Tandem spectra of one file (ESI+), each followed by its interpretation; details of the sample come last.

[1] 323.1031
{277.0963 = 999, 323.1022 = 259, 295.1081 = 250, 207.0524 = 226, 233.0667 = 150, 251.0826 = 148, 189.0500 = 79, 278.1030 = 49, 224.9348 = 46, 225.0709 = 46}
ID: Tentative composition C18H15N2O4+. This scan alone may not settle the call. Retention 1.5 min.
Assigned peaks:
  m/z 251.0826 C15H11N2O2+ loss of C3H4O2
  m/z 277.0963 C17H13N2O2+ loss of CH2O2
  m/z 295.1081 C17H15N2O3+ loss of CO
  m/z 323.1022 C18H15N2O4+ (precursor)

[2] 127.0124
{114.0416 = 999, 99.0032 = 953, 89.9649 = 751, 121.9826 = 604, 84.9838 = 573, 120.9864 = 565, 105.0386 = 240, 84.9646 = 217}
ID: Reads as inorganic or metal-containing ion. This scan alone may not settle the call. Retention 1.5 min.

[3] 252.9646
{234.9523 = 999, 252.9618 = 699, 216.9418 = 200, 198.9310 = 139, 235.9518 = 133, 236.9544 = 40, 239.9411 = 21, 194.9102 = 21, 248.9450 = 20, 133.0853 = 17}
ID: Reads as inorganic or metal-containing ion. Retention 1.5 min.

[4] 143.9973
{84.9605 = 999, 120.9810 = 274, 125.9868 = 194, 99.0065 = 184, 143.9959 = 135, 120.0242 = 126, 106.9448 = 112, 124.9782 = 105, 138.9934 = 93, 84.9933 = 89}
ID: Reads as inorganic or metal-containing ion. Retention 1.7 min.

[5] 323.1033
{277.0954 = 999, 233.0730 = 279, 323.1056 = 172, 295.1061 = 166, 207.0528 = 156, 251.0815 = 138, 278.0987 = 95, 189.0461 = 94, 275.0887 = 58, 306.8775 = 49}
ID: Tentative composition C18H15N2O4+. This scan alone may not settle the call. Retention 1.5 min.
Assigned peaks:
  m/z 233.0730 C15H9N2O+ loss of C3H6O3
  m/z 251.0815 C15H11N2O2+ loss of C3H4O2
  m/z 277.0954 C17H13N2O2+ loss of CH2O2
  m/z 295.1061 C17H15N2O3+ loss of CO
  m/z 323.1056 C18H15N2O4+ (precursor)

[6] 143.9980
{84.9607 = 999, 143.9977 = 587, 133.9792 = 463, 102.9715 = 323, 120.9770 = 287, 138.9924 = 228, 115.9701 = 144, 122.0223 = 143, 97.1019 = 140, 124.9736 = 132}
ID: Reads as inorganic or metal-containing ion. This scan alone may not settle the call. Retention 1.7 min.

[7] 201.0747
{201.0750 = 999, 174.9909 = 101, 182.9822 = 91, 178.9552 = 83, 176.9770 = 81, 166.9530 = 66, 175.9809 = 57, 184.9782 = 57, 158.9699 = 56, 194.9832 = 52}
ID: Reads as inorganic or metal-containing ion. This scan alone may not settle the call. Retention 1.9 min.

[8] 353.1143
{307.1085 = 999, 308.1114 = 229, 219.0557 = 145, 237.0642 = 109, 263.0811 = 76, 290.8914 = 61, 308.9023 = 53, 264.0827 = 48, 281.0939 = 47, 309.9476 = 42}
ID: Tentative composition C19H17N2O5+. This scan alone may not settle the call. Retention 1.5 min.
Assigned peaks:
  m/z 237.0642 C14H9N2O2+
  m/z 263.0811 C16H11N2O2+ loss of C3H6O3
  m/z 281.0939 C16H13N2O3+ loss of C3H4O2
  m/z 307.1085 C18H15N2O3+ loss of CH2O2

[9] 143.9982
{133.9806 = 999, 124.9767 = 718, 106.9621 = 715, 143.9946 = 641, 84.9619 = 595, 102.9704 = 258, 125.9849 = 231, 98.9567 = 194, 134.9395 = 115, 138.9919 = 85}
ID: Reads as inorganic or metal-containing ion. Retention 1.6 min.

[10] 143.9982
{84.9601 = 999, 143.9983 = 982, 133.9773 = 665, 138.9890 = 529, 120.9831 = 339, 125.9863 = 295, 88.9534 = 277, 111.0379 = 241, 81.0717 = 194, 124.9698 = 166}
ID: Reads as inorganic or metal-containing ion. Retention 1.8 min.

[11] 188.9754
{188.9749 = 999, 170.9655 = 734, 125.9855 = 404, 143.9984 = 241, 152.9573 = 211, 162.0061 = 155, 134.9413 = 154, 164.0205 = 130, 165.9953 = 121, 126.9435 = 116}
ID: Reads as inorganic or metal-containing ion. This scan alone may not settle the call. Retention 1.6 min.

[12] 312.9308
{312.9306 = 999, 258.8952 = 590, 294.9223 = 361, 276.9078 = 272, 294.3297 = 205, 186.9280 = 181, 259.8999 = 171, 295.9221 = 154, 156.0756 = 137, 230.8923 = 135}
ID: Reads as inorganic or metal-containing ion. This scan alone may not settle the call. Retention 1.8 min.

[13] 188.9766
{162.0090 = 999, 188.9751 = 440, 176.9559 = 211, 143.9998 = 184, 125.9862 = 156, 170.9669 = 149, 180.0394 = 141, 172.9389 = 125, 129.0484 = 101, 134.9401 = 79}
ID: Reads as inorganic or metal-containing ion. This scan alone may not settle the call. Retention 1.9 min.

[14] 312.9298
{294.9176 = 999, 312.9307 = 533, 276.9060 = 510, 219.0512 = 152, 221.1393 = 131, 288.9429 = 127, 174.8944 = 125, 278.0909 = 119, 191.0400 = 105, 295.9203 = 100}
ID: Reads as inorganic or metal-containing ion. This scan alone may not settle the call. Retention 1.6 min.

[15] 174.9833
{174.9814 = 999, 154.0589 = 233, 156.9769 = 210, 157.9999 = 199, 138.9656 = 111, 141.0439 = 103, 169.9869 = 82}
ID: Reads as inorganic or metal-containing ion. This scan alone may not settle the call. Retention 1.8 min.

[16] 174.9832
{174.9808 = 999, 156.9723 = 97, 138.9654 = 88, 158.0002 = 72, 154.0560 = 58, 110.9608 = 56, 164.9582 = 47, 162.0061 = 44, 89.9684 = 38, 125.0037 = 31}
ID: Reads as inorganic or metal-containing ion. This scan alone may not settle the call. Retention 1.8 min.

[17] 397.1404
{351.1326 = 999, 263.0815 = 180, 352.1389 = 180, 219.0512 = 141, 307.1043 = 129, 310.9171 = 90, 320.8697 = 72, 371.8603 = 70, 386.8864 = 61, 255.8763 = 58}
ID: Tentative formulas, best first: C21H21N2O6+ (score 0.76, explains 53%). Top candidate: [M+H]+ of C21H20N2O6. Under C21H21N2O6+: fragments: 351.1326 C20H19N2O4+, 263.0815 C16H11N2O2+. Mass differences fit CH2O2 to 351.1326. Retention 1.9 min.

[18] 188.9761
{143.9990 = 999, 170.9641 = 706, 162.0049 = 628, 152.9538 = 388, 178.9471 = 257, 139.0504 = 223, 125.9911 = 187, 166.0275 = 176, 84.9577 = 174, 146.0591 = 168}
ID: Reads as inorganic or metal-containing ion. This scan alone may not settle the call. Retention 1.6 min.

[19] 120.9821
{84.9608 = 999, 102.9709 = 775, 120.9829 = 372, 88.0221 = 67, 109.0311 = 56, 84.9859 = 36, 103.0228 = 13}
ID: Mass differences fit H2O to 102.9709, 2 H2O to 84.9608. Retention 1.8 min.

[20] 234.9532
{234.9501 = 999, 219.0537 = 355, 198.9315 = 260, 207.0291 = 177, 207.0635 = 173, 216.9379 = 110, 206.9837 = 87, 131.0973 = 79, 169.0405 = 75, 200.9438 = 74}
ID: Reads as inorganic or metal-containing ion. This scan alone may not settle the call. Retention 1.5 min.

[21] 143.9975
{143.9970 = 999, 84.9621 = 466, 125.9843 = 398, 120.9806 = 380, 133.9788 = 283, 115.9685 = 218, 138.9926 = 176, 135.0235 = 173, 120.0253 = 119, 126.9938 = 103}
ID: Reads as inorganic or metal-containing ion. Retention 1.9 min.

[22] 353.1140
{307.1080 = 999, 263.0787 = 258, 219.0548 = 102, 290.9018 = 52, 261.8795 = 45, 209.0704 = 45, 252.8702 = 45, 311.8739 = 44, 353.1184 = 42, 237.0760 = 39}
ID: Tentative composition C19H17N2O5+. This scan alone may not settle the call. Retention 1.5 min.
Assigned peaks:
  m/z 209.0704 C13H9N2O+
  m/z 307.1080 C18H15N2O3+ loss of CH2O2

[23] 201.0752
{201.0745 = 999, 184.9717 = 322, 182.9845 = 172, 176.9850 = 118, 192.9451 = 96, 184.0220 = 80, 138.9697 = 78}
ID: Reads as inorganic or metal-containing ion. Retention 1.9 min.

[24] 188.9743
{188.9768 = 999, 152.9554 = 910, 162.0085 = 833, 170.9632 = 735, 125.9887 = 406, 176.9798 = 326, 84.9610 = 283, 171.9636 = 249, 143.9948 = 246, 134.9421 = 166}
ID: Reads as inorganic or metal-containing ion. Retention 1.8 min.

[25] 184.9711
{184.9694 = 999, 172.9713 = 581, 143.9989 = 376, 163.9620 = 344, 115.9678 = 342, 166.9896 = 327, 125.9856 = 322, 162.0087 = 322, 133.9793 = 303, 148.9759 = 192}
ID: Reads as inorganic or metal-containing ion. This scan alone may not settle the call. Retention 1.7 min.

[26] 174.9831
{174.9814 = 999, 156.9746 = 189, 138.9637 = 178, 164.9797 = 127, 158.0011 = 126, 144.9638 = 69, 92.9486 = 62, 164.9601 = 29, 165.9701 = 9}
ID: Reads as inorganic or metal-containing ion. This scan alone may not settle the call. Retention 1.8 min.

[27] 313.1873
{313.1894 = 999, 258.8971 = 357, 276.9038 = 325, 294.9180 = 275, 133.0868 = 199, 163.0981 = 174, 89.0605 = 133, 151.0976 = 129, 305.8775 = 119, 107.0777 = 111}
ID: Ion formula C13H29O8+; adduct and structure open. This scan alone may not settle the call. Retention 2.0 min.

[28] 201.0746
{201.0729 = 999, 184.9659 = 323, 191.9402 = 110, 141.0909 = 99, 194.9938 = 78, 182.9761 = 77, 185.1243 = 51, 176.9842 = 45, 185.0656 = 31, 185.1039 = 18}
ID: Reads as inorganic or metal-containing ion. Retention 1.7 min.

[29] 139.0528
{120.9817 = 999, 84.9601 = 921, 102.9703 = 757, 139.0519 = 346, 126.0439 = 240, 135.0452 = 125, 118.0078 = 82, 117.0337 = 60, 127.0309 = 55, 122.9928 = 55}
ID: Reads as inorganic or metal-containing ion. Retention 1.7 min.

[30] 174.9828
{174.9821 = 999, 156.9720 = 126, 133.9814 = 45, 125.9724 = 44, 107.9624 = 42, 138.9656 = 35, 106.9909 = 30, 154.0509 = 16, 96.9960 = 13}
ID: Reads as inorganic or metal-containing ion. Retention 1.7 min.

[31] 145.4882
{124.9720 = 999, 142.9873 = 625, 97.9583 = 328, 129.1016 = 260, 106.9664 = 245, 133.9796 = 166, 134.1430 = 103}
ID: Reads as inorganic or metal-containing ion. This scan alone may not settle the call. Retention 1.9 min.

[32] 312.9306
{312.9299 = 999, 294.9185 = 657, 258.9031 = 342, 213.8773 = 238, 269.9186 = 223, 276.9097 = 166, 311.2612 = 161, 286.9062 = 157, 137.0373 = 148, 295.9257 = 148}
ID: Reads as inorganic or metal-containing ion. This scan alone may not settle the call. Retention 1.6 min.

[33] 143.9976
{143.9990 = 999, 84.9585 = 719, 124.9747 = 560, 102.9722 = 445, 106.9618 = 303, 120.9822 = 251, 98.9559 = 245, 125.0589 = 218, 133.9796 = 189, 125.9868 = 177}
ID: Reads as inorganic or metal-containing ion. Retention 1.9 min.

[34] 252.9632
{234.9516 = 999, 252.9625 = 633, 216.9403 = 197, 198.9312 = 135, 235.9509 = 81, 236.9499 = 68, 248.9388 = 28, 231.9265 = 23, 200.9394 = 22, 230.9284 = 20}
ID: Reads as inorganic or metal-containing ion. Retention 1.5 min.

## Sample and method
Species: Homo sapiens
Acquired on: maXis
Preparation in this study: Skin swabbed with moist swab (50% ethanol), extracted in ethanol-water 1:1, internal standards sulfadimethoxine and sulfachloropyridazine; reverse phase C18, ESI positive, maXis QTOF.
This injection: extract: ethanol-water 1:1; clinical group: healthy; material: facial skin swab; method: C18 reverse phase, ESI positive, maXis
Dataset: Shiseido skin samples
Tags: skin, beauty products
